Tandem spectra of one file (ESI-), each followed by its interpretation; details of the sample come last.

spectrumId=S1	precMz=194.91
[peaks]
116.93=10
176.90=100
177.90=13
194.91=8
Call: Likely inorganic or metal-containing ion. A better scan would help confirm this. tR 0.1 min.

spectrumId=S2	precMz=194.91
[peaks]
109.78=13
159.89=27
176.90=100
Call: Likely inorganic or metal-containing ion. A better scan would help confirm this. tR 0.1 min.

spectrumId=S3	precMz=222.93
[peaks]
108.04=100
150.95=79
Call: Ion formula C5H4BrO5-; adduct and structure open. A better scan would help confirm this. tR 0.4 min.

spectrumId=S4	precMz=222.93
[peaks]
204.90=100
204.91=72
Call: Likely inorganic or metal-containing ion. A better scan would help confirm this. tR 0.4 min.

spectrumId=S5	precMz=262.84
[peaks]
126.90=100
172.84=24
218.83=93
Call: Likely inorganic or metal-containing ion. A better scan would help confirm this. tR 0.5 min.

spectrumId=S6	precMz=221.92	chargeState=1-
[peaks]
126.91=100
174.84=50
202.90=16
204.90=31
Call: Likely inorganic or metal-containing ion. A better scan would help confirm this. tR 0.5 min.

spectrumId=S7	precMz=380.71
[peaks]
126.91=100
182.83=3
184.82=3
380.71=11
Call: Likely inorganic or metal-containing ion. A better scan would help confirm this. tR 0.5 min.

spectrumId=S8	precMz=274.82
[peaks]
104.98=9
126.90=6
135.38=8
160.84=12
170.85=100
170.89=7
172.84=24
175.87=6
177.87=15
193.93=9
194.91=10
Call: Likely inorganic or metal-containing ion. A better scan would help confirm this. tR 0.5 min.

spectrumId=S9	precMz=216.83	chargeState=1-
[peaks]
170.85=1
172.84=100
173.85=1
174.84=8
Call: Ion formula probably C2HBr2O2-. What was isolated is the M+2 isotope of that ion. tR 0.5 min.

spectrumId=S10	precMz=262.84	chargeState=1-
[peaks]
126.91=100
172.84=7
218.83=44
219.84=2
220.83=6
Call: Likely inorganic or metal-containing ion. A better scan would help confirm this. tR 0.5 min.

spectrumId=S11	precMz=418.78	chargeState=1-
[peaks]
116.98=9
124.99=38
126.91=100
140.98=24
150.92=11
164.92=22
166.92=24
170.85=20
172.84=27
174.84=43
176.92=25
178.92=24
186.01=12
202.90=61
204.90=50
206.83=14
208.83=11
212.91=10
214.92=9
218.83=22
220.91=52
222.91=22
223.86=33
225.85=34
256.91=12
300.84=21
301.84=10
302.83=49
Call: Likely inorganic or metal-containing ion. A better scan would help confirm this. tR 0.5 min.

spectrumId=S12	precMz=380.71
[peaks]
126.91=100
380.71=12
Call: Likely inorganic or metal-containing ion. A better scan would help confirm this. tR 0.5 min.

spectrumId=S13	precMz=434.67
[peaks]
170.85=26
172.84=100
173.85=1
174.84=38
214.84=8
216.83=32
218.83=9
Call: Likely inorganic or metal-containing ion. A better scan would help confirm this. tR 0.5 min.

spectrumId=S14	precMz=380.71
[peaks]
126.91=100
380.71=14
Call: Likely inorganic or metal-containing ion. A better scan would help confirm this. tR 0.5 min.

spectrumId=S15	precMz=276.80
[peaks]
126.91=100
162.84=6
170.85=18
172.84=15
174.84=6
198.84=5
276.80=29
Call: Likely inorganic or metal-containing ion. A better scan would help confirm this. tR 0.6 min.

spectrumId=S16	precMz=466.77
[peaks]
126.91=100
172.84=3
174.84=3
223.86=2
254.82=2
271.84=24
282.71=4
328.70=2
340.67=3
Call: Likely inorganic or metal-containing ion. A better scan would help confirm this. tR 0.6 min.

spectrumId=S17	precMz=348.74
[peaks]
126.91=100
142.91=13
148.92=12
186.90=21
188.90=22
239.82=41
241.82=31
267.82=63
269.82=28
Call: Likely inorganic or metal-containing ion. A better scan would help confirm this. tR 0.6 min.

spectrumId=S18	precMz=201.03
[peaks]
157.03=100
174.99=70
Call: Ion formula probably C5H5N4O5-. A better scan would help confirm this. tR 0.6 min.

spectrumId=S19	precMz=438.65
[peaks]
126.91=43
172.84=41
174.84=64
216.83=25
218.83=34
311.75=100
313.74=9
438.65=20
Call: Likely inorganic or metal-containing ion. A better scan would help confirm this. tR 0.6 min.

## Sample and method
Organism: Asparagopsis taxiformis
Instrument: Bruker timsTOF
This injection: time: Fall; sampling year: 2022; material: gametophyte thalli; temp: 26; site: Shikmona
Dataset: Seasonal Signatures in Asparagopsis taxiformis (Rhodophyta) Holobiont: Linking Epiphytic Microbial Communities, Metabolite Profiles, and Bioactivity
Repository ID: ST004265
